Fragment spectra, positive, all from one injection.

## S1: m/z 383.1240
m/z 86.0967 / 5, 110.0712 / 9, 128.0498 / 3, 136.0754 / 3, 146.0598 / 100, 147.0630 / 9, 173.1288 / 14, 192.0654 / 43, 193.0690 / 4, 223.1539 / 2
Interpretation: Tentatively (2-oxo-2,3-dihydro-1H-indol-3-yl)acetic acid, O=C(O)CC1C(O)=Nc2ccccc21 (C10H9NO3, [2M+H]+). This ion alone may not settle the call. (p = 0.68). Eluted at 169 s.
Fragment ions: m/z 146.0598 C9H8NO+ | m/z 192.0654 C10H10NO3+ (C10H9NO3 lost)

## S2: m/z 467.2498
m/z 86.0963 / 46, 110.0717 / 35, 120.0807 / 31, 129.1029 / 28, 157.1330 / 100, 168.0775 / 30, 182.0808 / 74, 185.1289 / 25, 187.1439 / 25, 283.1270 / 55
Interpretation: Best ion formula, uncertain: C22H35N4O7+. (p = 0.79). Eluted at 176 s.
Fragment ions: m/z 86.0963 C5H12N+ | m/z 110.0717 C5H8N3+ | m/z 120.0807 C8H10N+ | m/z 129.1029 C6H13N2O+ | m/z 157.1330 C8H17N2O+ | m/z 168.0775 C9H12O3+• | m/z 182.0808 C9H12NO3+ | m/z 185.1289 C9H17N2O2+ | m/z 187.1439 C9H19N2O2+ | m/z 283.1270 C13H19N2O5+ (C9H16N2O2 lost)

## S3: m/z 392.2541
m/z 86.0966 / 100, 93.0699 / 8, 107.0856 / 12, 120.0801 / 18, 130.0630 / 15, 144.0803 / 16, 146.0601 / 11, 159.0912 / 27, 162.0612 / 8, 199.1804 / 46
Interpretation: Best ion formula, uncertain: C21H34N3O4+. (p = 0.69). Eluted at 223 s.
Candidates for C21H33N3O4 [M+H]+, with the chance of each: Leu-Leu-Phe, CC(C)CC(N)C(=O)NC(CC(C)C)C(=O)NC(Cc1ccccc1)C(=O)O, p=0.27 | Leu-Ile-Phe, CCC(C)C(NC(=O)C(N)CC(C)C)C(=O)NC(Cc1ccccc1)C(=O)O, p=0.11 | Ile-Leu-Phe, CCC(C)C(N)C(=O)NC(CC(C)C)C(=O)NC(Cc1ccccc1)C(=O)O, p=0.07 | Ile-Ile-Phe, CCC(C)C(N)C(=O)NC(C(=O)NC(Cc1ccccc1)C(=O)O)C(C)CC, p=0.05 | Leu-Phe-Leu, CC(C)CC(N)C(=O)NC(Cc1ccccc1)C(=O)NC(CC(C)C)C(=O)O, p=0.05 | something else, p=0.45
Fragment ions: m/z 86.0966 C5H12N+ | m/z 93.0699 C7H9+ | m/z 107.0856 C8H11+ | m/z 120.0801 C8H10N+ | m/z 144.0803 C10H10N+ | m/z 146.0601 C9H8NO+ | m/z 159.0912 C10H11N2+ | m/z 199.1804 C11H23N2O+ (C10H11NO3 lost)

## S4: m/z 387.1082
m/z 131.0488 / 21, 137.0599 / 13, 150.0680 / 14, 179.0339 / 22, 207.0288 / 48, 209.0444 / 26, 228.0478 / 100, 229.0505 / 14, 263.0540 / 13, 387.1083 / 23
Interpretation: Best ion formula, uncertain: C20H19O8+. Class: Coumarinolignans. (p = 0.77). Eluted at 255 s.
Fragment ions: m/z 131.0488 C9H7O+ | m/z 137.0599 C8H9O2+ | m/z 150.0680 C9H10O2+• | m/z 179.0339 C9H7O4+ | m/z 207.0288 C10H7O5+ (C10H12O3 lost) | m/z 209.0444 C10H9O5+ (C10H10O3 lost) | m/z 263.0540 C13H11O6+ (C7H8O2 lost) | m/z 387.1083 precursor

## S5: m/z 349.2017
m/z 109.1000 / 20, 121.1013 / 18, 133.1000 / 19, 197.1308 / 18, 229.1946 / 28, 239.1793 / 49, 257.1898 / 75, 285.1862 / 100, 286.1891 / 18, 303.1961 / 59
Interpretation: Likely formula C20H28O5 ([M+H]+, ion C20H29O5+). (p = 0.90). Eluted at 260 s.
Candidates for C20H28O5 [M+H]+, with the chance of each: Gibberellin A53, C=C1CC23CC1(O)CCC2C1(C)CCCC(C)(C(=O)O)C1C3C(=O)O, p=0.14 | C=C1CC23CC1CCC2C1(CO)CCCC(C)(C(=O)O)C1C3C(=O)O, p=0.13 | Gibberellin A14, C=C1CC23CC1CCC2C1(C)CCC(O)C(C)(C(=O)O)C1C3C(=O)O, p=0.08 | C=C1CC23CC1CCC2C1(C)CCCC(C)(C(=O)O)C1(O)C3C(=O)O, p=0.04 | something else, p=0.61
Fragment ions: m/z 121.1013 C9H13+ | m/z 133.1000 C10H13+ | m/z 229.1946 C17H25+ (C3H4O5 lost) | m/z 239.1793 C18H23+ (C2H6O5 lost) | m/z 257.1898 C18H25O+ (C2H4O4 lost) | m/z 303.1961 C19H27O3+ (CH2O2 lost)

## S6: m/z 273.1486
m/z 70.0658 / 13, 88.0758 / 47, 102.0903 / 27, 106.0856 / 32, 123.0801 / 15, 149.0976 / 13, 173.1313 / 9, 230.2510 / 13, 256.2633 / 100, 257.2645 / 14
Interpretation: Fragments with one fitting formula: 106.0856 C4H12NO2+, 88.0758 C4H10NO+, 70.0658 C4H8N+. Eluted at 318 s.

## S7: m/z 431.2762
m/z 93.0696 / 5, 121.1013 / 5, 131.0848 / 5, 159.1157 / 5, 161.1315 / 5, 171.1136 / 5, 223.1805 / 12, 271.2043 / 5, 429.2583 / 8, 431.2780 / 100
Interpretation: Best ion formula, uncertain: C24H40NaO5+. (p = 0.54). Eluted at 320 s.
Fragment ions: m/z 93.0696 C7H9+ | m/z 121.1013 C9H13+ | m/z 131.0848 C10H11+ | m/z 159.1157 C12H15+ | m/z 161.1315 C12H17+ | m/z 271.2043 C19H27O+ (C5H13NaO4 lost) | m/z 431.2780 precursor

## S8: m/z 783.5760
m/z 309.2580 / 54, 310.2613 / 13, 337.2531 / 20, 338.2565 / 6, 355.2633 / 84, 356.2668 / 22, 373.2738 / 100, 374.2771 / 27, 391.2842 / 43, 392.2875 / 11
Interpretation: Best ion formula, uncertain: C48H79O8+. This spectrum alone may not be enough to confirm it. (p = 0.67). Eluted at 345 s.
Candidates for C48H78O8 [M+H]+, with the chance of each: CC(CCC(=O)O)C1CCC2C3C(O)CC4CC(OC(=O)CCC(C)C5CCC6C7C(O)CC8CC(O)CCC8(C)C7CC(O)C56C)CCC4(C)C3CCC12C, p=0.24 | CC(CCC(=O)OC1CCC2(C)C(C1)CC(O)C1C2CC(O)C2(C)C(C(C)CCC(=O)O)CCC12)C1CCC2C3CCC4CC(O)CCC4(C)C3CC(O)C12C, p=0.06 | CC(CCC(=O)OC1CCC2(C)C(C1)CC(O)C1C2CC(O)C2(C)C(C(C)CCC(=O)O)CCC12)C1CCC2C3C(O)CC4CC(O)CCC4(C)C3CCC12C, p=0.05 | something else, p=0.65
Fragment ions: m/z 309.2580 C23H33+ | m/z 337.2531 C24H33O+ | m/z 355.2633 C24H35O2+ | m/z 373.2738 C24H37O3+ | m/z 391.2842 C24H39O4+

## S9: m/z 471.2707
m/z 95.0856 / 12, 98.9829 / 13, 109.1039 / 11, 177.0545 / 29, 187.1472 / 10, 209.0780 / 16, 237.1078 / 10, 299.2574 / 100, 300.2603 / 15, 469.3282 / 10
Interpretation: Probably LPG 15:0, C21H43O9P, as [M+H]+. (p = 0.76). Eluted at 383 s.
Fragment ions: m/z 95.0856 C7H11+ | m/z 177.0545 C10H9O3+ | m/z 187.1472 C14H19+ | m/z 299.2574 C18H35O3+ (C3H9O6P lost)

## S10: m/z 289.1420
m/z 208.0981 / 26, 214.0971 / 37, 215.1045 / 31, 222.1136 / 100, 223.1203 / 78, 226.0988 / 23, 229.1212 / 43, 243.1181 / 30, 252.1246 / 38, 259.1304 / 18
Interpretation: Precursor loses CH2O to 259.1304, C2H4O2 to 229.1212. Eluted at 506 s.

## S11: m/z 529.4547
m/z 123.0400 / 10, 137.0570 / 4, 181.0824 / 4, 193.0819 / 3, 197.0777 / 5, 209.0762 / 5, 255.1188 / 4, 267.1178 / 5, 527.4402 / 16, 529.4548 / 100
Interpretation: Unassigned. Eluted at 591 s.

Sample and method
Organism or sample type: Mus musculus
Acquired on: maXis
Study design: Fecal metabolomics of mice to study how APE1 protects the digestive tract from DNA damage initiated by bacterial infection. Mouse groups (wild type, heterozygous, and other genotypes) were sampled at several weeks.
Preparation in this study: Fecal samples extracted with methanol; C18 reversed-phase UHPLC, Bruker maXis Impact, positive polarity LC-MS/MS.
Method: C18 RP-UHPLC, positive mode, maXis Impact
Extract: methanol
Material: feces
Study: SEED Mouse Fecal
